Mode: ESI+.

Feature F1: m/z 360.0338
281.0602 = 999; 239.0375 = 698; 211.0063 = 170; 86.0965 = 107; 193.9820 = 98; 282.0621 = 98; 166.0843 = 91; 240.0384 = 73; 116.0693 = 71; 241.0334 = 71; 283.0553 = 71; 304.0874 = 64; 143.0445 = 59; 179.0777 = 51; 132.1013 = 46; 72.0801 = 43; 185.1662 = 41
[M+Na]+ of C8H15N7O2S3, probably famotidine, NC(N)=Nc1nc(CSCCC(N)=NS(N)(=O)=O)cs1. Likely class: Azoles. (p = 0.76). tR 0.7 min.
Possible structures for C8H15N7O2S3 [M+Na]+ (probability): famotidine, NC(N)=Nc1nc(CSCCC(N)=NS(N)(=O)=O)cs1 0.76 | none of these 0.24
Peaks: 281.0602 C8H14N6NaS2+ (loss of HNO2S) | 72.0801 C4H10N+

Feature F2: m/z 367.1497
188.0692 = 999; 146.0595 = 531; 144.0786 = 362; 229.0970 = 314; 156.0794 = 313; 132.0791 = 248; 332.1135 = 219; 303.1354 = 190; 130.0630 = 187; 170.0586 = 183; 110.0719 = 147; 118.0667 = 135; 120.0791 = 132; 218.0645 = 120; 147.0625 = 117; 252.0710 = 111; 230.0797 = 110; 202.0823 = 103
[M+H]+ of C17H22N2O7; best candidate, uncertain: 1-beta-D-Glucopyranosyl-L-tryptophan, NC(Cc1cn(C2OC(CO)C(O)C(O)C2O)c2ccccc12)C(=O)O. (p = 0.69). tR 0.8 min.
Possible structures for C17H22N2O7 [M+H]+ (probability): 1-beta-D-Glucopyranosyl-L-tryptophan, NC(Cc1cn(C2OC(CO)C(O)C(O)C2O)c2ccccc12)C(=O)O 0.69 | Tryptophan 2-C-mannoside, NC(Cc1c(C2OC(CO)C(O)C(O)C2O)[nH]c2ccccc12)C(=O)O 0.09 | none of these 0.22
Peaks: 252.0710 C11H12N2O5+• | 230.0797 C13H12NO3+ (loss of C4H11NO4) | 218.0645 C8H12NO6+ (loss of C9H11NO) | 188.0692 C11H10NO2+ (loss of C6H13NO5) | 170.0586 C11H8NO+ (loss of C6H15NO6) | 156.0794 C11H10N+ | 146.0595 C9H8NO+ | 132.0791 C9H10N+ | 120.0791 C8H10N+

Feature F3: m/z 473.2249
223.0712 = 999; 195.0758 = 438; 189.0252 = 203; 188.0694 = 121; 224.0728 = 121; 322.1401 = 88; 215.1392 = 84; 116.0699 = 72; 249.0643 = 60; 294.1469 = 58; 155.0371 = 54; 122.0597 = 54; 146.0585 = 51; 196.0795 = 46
Low-mass fragments fit 122.0597 C7H8NO+, 116.0699 C5H10NO2+. tR 0.9 min.

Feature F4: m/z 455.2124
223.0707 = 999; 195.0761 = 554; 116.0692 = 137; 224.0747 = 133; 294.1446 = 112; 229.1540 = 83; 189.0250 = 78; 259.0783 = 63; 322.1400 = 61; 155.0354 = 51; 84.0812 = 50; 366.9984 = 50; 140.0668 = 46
Candidate ion formulas, none certain: C20H31N4O8+ (86% of fragment height). Low-mass fragments fit 116.0692 C5H10NO2+. tR 1.0 min.

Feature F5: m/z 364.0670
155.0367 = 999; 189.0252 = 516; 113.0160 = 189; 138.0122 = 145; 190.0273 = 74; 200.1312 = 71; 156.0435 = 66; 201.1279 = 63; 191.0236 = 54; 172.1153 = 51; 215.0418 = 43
[M+H]+ of C10H17N7O2S3; best candidate, uncertain: CC1N=C(CCSCc2csc(N=C(N)N)n2)NS(=O)(=O)N1. (p = 0.62). tR 1.4 min.
Possible structures for C10H17N7O2S3 [M+H]+ (probability): CC1N=C(CCSCc2csc(N=C(N)N)n2)NS(=O)(=O)N1 0.62 | none of these 0.38
Peaks: 189.0252 C5H9N4S2+ (loss of C5H9N3O2S) | 155.0367 C5H7N4S+ | 113.0160 C4H5N2S+

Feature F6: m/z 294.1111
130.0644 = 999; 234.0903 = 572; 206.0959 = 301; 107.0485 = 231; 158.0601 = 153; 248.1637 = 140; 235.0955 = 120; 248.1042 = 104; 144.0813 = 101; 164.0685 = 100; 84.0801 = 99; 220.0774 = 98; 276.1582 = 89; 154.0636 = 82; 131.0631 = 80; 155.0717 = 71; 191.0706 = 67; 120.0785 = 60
Likely formula C18H15NO3 ([M+H]+, ion C18H16NO3+). (p = 0.87). tR 2.9 min.
Peaks: 248.1042 C17H14NO+ (loss of CH2O2) | 234.0903 C16H12NO+ (loss of C2H4O2) | 206.0959 C15H12N+ (loss of C3H4O3) | 164.0685 C9H10NO2+ (loss of C9H6O) | 154.0636 C11H8N+ (loss of C7H8O3) | 130.0644 C9H8N+ (loss of C9H8O3) | 107.0485 C7H7O+ (loss of C11H9NO2)

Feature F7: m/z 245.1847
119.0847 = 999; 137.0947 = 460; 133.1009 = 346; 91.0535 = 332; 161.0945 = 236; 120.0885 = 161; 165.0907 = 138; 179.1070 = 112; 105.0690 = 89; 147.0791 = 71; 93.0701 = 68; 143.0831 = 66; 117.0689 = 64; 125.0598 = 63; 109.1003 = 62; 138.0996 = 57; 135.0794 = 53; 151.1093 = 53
Tentative composition C12H25N2O3+. This spectrum alone may not be enough to confirm it. (p = 0.69). tR 2.9 min.
Peaks: 137.0947 C9H13O+ (loss of C3H12N2O2) | 135.0794 C9H11O+ (loss of C3H14N2O2) | 133.1009 C10H13+ (loss of C2H12N2O3) | 119.0847 C9H11+ (loss of C3H14N2O3) | 117.0689 C9H9+ (loss of C3H16N2O3) | 109.1003 C8H13+ (loss of C4H12N2O3) | 105.0690 C8H9+ (loss of C4H16N2O3) | 93.0701 C7H9+ (loss of C5H16N2O3) | 91.0535 C7H7+ (loss of C5H18N2O3)

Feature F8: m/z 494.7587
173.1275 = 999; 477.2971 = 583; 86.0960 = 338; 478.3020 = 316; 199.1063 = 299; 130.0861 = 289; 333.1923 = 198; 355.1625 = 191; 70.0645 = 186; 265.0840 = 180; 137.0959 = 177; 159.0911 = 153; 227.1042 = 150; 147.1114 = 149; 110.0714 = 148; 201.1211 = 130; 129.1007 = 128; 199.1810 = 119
Low-mass fragments fit 147.1114 C6H15N2O2+, 137.0959 C9H13O+, 130.0861 C6H12NO2+, 86.0960 C5H12N+, 70.0645 C4H8N+. tR 3.0 min.

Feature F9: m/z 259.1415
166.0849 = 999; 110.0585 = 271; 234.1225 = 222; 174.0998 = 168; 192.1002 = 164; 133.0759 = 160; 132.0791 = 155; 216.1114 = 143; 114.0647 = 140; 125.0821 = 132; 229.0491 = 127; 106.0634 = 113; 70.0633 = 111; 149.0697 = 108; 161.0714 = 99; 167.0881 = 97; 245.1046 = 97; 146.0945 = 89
Low-mass fragments fit 146.0945 C10H12N+, 132.0791 C9H10N+. tR 3.2 min.

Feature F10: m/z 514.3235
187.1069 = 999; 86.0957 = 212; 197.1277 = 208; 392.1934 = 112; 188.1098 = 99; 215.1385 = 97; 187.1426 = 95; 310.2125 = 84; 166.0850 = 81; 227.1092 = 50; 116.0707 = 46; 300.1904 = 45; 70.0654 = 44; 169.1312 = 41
Tentative composition C24H44N5O7+. (p = 0.67). tR 3.2 min.
Peaks: 300.1904 C14H26N3O4+ | 215.1385 C10H19N2O3+ | 197.1277 C10H17N2O2+ | 187.1426 C9H19N2O2+ | 187.1069 C8H15N2O3+ | 166.0850 C9H12NO2+ | 116.0707 C5H10NO2+ | 86.0957 C5H12N+ | 70.0654 C4H8N+

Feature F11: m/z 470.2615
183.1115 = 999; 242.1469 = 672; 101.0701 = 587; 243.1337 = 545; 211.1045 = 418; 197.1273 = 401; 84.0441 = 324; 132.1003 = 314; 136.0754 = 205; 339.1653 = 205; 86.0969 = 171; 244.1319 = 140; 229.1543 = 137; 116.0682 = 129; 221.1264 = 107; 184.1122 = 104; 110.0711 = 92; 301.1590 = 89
Likely formula C21H35N5O7 ([M+H]+, ion C21H36N5O7+). (p = 0.83). tR 3.3 min.
Possible structures for C21H35N5O7 [M+H]+ (probability): CC(C)CC(NC(=O)C(CCC(N)=O)NC(=O)C(NC(=O)C1CCC(=O)N1)C(C)C)C(=O)O (in silico) 0.08 | CCC(C)C(NC(=O)C(CCC(N)=O)NC(=O)C(NC(=O)C1CCC(=O)N1)C(C)C)C(=O)O (in silico) 0.07 | none of these 0.85
Peaks: 244.1319 C15H18NO2+ | 243.1337 C11H19N2O4+ | 242.1469 C11H20N3O3+ | 229.1543 C11H21N2O3+ | 221.1264 C12H17N2O2+ | 197.1273 C10H17N2O2+ | 183.1115 C9H15N2O2+ | 136.0754 C8H10NO+ | 132.1003 C6H14NO2+ | 110.0711 C5H8N3+ | 101.0701 C4H9N2O+ | 84.0441 C4H6NO+

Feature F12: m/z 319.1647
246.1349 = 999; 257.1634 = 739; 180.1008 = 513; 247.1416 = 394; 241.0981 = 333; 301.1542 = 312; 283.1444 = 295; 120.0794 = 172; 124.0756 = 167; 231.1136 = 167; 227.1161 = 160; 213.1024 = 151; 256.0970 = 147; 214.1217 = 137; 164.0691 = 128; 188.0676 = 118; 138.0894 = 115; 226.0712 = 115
Tentative composition C17H23N2O4+. (p = 0.71). tR 3.4 min.
Peaks: 301.1542 C17H21N2O3+ (loss of H2O) | 257.1634 C16H21N2O+ (loss of CH2O3) | 247.1416 C14H19N2O2+ (loss of C3H4O2) | 246.1349 C14H18N2O2+• | 227.1161 C14H15N2O+ (loss of C3H8O3) | 214.1217 C14H16NO+ (loss of C3H7NO3) | 180.1008 C10H14NO2+ (loss of C7H9NO2) | 164.0691 C9H10NO2+ (loss of C8H13NO2) | 124.0756 C7H10NO+ (loss of C10H13NO3) | 120.0794 C8H10N+ (loss of C9H13NO4)

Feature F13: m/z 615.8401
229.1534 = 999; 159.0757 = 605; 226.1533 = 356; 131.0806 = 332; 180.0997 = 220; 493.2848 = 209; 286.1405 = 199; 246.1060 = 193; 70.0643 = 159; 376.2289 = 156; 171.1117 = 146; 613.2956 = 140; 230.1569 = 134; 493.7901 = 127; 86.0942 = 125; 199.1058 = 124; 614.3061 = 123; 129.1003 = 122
Low-mass fragments fit 131.0806 C5H11N2O2+, 70.0643 C4H8N+. tR 3.6 min.

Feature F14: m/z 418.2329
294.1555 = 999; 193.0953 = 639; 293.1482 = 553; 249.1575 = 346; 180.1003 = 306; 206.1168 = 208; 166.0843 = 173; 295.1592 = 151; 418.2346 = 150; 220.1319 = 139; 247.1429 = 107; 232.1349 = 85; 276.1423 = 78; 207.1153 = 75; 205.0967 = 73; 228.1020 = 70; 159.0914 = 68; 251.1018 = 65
Candidate ion formulas, none certain: C22H32N3O5+ (85% of fragment height). tR 3.6 min.

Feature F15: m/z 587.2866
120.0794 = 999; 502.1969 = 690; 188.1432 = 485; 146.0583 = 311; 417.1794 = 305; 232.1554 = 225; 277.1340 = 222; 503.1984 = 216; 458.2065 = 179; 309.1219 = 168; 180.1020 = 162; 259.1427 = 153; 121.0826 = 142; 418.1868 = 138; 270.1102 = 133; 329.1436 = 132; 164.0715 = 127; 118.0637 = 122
Likely formula C33H38N4O6 ([M+H]+, ion C33H39N4O6+). Likely class: Carboxylic acids and derivatives. (p = 0.84). tR 3.7 min.
Peaks: 418.1868 C25H26N2O4+• | 417.1794 C25H25N2O4+ (loss of C8H14N2O2) | 329.1436 C13H21N4O6+ | 309.1219 C18H17N2O3+ | 270.1102 C16H16NO3+ | 259.1427 C15H19N2O2+ | 232.1554 C14H20N2O+• | 146.0583 C9H8NO+ | 120.0794 C8H10N+ | 118.0637 C8H8N+

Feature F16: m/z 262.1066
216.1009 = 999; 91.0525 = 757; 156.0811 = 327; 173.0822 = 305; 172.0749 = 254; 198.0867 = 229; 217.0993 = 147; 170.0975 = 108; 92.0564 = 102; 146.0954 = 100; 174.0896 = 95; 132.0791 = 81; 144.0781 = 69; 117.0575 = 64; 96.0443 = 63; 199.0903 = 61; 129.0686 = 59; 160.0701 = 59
Losses from the precursor: CH2O2 to 216.1009. Low-mass fragments fit 146.0954 C10H12N+, 132.0791 C9H10N+, 129.0686 C10H9+, 96.0443 C5H6NO+. tR 3.7 min.

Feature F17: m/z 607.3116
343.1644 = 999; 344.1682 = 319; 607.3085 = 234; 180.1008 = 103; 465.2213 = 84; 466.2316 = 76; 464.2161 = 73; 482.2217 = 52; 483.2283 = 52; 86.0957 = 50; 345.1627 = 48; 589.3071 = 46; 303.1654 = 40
Likely formula C33H42N4O7 ([M+H]+, ion C33H43N4O7+). Likely class: Tetrapyrroles and derivatives. (p = 0.85). tR 3.7 min.
Peaks: 465.2213 C28H33O6+ (loss of C5H10N4O) | 345.1627 C15H25N2O7+ | 343.1644 C19H23N2O4+ | 180.1008 C10H14NO2+ | 86.0957 C5H12N+

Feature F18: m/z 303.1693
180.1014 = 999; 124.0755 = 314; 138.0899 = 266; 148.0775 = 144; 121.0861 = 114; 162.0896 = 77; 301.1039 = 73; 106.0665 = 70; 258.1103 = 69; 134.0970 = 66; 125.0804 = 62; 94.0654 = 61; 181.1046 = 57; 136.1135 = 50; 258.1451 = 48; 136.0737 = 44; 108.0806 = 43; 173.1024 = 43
Tentative composition C17H23N2O3+. (p = 0.53). tR 3.8 min.
Peaks: 258.1103 C15H16NO3+ (loss of C2H7N) | 180.1014 C10H14NO2+ (loss of C7H9NO) | 162.0896 C10H12NO+ (loss of C7H11NO2) | 138.0899 C8H12NO+ (loss of C9H11NO2) | 124.0755 C7H10NO+ (loss of C10H13NO2) | 121.0861 C5H13O3+ (loss of C12H10N2) | 108.0806 C7H10N+ (loss of C10H13NO3) | 94.0654 C6H8N+

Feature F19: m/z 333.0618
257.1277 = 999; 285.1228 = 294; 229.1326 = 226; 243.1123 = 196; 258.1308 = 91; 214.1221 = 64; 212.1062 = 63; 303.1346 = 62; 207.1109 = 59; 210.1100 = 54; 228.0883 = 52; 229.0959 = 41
Composition C12H14N4NaO4S+; not identified further. Another ion of the same compound would help confirm this. Much of the strong signal is not assigned to this ion. tR 3.8 min.

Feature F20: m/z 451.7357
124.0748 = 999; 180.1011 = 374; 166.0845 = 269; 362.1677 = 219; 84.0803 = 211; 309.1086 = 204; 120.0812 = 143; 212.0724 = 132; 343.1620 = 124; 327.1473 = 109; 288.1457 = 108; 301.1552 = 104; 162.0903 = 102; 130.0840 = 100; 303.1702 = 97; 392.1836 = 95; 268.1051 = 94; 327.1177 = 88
Low-mass fragments fit 84.0803 C5H10N+. tR 3.9 min.

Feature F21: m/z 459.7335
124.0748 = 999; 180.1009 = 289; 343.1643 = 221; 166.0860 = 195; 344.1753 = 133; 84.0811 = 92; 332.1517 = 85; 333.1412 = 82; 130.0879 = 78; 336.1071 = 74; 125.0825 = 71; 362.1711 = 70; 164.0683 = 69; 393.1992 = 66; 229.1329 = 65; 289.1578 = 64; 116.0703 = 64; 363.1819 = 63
Low-mass fragments fit 166.0860 C9H12NO2+, 116.0703 C5H10NO2+, 84.0811 C5H10N+. tR 4.0 min.

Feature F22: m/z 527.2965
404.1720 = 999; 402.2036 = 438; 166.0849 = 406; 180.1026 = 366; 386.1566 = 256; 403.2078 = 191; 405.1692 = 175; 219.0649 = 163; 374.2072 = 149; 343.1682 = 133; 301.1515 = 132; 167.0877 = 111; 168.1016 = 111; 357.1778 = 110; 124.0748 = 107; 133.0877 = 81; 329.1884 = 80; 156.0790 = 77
Low-mass fragments fit 168.1016 C9H14NO2+, 156.0790 C11H10N+. tR 4.0 min.

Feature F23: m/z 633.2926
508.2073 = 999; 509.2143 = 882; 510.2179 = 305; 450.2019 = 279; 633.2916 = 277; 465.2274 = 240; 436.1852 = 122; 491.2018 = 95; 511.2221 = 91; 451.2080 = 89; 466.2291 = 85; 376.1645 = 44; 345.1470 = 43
Tentative composition C34H41N4O8+. (p = 0.59). tR 4.0 min.
Peaks: 633.2916 precursor | 509.2143 C29H33O8+ (loss of C5H8N4) | 491.2018 C29H31O7+ (loss of C5H10N4O) | 465.2274 C29H29N4O2+ (loss of C5H12O6) | 450.2019 C30H28NO3+ (loss of C4H13N3O5) | 345.1470 C23H21O3+

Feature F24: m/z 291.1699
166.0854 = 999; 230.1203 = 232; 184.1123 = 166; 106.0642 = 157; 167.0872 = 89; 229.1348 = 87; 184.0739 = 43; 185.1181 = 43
Candidate ion formulas, none certain: C16H23N2O3+ (38% of fragment height). Low-mass fragments fit 106.0642 C7H8N+. tR 4.0 min.

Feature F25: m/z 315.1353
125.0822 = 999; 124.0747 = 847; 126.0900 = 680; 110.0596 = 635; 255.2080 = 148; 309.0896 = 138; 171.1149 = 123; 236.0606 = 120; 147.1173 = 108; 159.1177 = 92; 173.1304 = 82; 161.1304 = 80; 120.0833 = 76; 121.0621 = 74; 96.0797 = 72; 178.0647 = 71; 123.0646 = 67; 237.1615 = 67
Low-mass fragments fit 171.1149 C13H15+, 110.0596 C6H8NO+, 96.0797 C6H10N+. tR 4.1 min.

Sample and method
Species: Homo sapiens
Instrument: maXis
Preparation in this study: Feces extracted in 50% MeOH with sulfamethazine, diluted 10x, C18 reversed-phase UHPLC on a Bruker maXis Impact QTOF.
Extract: 50% methanol
Clinical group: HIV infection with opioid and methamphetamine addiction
Method: C18 RP-UHPLC, Bruker maXis Impact
Material: feces
Treatment: no buffer
Study: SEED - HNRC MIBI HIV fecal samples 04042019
